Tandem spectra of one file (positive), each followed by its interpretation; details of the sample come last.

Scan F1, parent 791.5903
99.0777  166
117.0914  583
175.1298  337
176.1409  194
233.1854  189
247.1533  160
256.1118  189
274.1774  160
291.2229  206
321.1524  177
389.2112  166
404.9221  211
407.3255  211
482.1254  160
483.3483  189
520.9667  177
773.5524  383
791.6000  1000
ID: Likely the lipid PC 34:2;O (C42H80NO9P, [M+NH4]+). A better scan would help confirm this. Retention time: 355 s.
Peak formulas, by exact mass: 117.0914 = C6H13O2+ | 233.1854 = C11H25N2O3+ | 247.1533 = C12H23O5+ | 256.1118 = C19H14N+ | 483.3483 = C27H50NO4P+• | 773.5524 = C42H80NO9P+•

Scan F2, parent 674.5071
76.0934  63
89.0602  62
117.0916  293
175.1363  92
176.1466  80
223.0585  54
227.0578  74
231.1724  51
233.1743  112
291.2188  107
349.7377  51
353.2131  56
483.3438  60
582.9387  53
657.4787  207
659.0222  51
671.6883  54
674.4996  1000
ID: Best ion formula, uncertain: C33H72NO12+. Class: Organooxygen compounds. A better scan would help confirm this. Retention time: 323 s.
Peak formulas, by exact mass: 89.0602 = C4H9O2+ | 117.0916 = C6H13O2+ | 175.1363 = C12H17N+• | 223.0585 = C11H11O5+ | 231.1724 = C16H23O+ | 233.1743 = C12H25O4+ | 291.2188 = C18H29NO2+• | 657.4787 = C33H69O12+ | 674.4996 = precursor

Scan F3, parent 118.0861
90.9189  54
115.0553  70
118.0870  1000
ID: Best ion formula, uncertain: C5H12NO2+. A better scan would help confirm this. Retention time: 142 s.

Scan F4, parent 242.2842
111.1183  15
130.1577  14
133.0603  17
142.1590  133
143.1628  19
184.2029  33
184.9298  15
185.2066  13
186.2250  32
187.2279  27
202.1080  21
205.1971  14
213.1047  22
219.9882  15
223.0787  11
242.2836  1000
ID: The ion is C16H36N+. A better scan would help confirm this. Retention time: 272 s.

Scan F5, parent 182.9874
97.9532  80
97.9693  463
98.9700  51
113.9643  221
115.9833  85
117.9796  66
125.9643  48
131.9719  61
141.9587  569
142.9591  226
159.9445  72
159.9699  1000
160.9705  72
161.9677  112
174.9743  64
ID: Likely inorganic or metal-containing ion. Retention time: 86 s.

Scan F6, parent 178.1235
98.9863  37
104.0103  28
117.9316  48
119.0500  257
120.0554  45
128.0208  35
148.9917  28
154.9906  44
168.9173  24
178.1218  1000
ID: The ion is C11H16NO+. A better scan would help confirm this. Retention time: 122 s.

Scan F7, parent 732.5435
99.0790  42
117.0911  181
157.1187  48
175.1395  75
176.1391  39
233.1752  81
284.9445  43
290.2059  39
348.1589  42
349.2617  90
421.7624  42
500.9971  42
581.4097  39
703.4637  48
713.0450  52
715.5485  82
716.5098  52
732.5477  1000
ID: Best ion formula, uncertain: C36H78NO13+. A better scan would help confirm this. Retention time: 340 s.

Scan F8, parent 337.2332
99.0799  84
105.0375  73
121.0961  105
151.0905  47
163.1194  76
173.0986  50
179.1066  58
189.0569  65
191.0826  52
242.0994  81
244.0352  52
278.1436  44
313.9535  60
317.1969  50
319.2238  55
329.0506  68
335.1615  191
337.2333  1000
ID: Best ion formula, uncertain: C18H34NaO4+. A better scan would help confirm this. Retention time: 335 s.

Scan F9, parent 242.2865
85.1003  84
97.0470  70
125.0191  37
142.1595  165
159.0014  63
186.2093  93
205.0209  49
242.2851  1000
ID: Small ions: 142.1595 C9H20N+. No confident formula. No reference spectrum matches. Retention time: 314 s.

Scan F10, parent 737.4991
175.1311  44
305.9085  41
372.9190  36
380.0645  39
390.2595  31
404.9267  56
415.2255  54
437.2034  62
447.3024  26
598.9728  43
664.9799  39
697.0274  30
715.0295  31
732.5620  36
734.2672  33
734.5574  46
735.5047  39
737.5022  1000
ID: Best ion formula, uncertain: C36H74NaO13+. This ion alone may not settle the call. Retention time: 343 s.

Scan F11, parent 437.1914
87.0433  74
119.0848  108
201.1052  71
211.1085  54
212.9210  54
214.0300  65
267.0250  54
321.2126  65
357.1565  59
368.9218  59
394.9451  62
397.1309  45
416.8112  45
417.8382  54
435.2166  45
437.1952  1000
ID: Best ion formula, uncertain: C24H30NaO6+. A better scan would help confirm this. Retention time: 319 s.

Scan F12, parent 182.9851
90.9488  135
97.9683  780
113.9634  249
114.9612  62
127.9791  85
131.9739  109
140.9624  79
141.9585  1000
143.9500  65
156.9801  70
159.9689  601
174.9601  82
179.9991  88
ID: Probably not a sample metabolite as such: iron adduct ion, FeC5H7N2O2+. Retention time: 64 s.

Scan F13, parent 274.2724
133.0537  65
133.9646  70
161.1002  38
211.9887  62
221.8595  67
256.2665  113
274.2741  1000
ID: The ion is C16H36NO2+. A better scan would help confirm this. Retention time: 314 s.

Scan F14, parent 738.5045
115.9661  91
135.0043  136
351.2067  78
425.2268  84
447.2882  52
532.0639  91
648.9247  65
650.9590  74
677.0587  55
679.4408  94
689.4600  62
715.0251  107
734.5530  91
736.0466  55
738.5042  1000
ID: Best ion formula, uncertain: C39H74NNaO8P+. A better scan would help confirm this. Retention time: 339 s.

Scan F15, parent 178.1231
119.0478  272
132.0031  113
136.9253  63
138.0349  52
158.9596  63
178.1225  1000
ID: The ion is C11H16NO+. A better scan would help confirm this. Retention time: 161 s.

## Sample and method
MS platform: maXis
Study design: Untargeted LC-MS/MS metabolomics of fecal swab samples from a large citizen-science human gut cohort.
Run type: blank
Project: AmericanGut3K dataset
MassIVE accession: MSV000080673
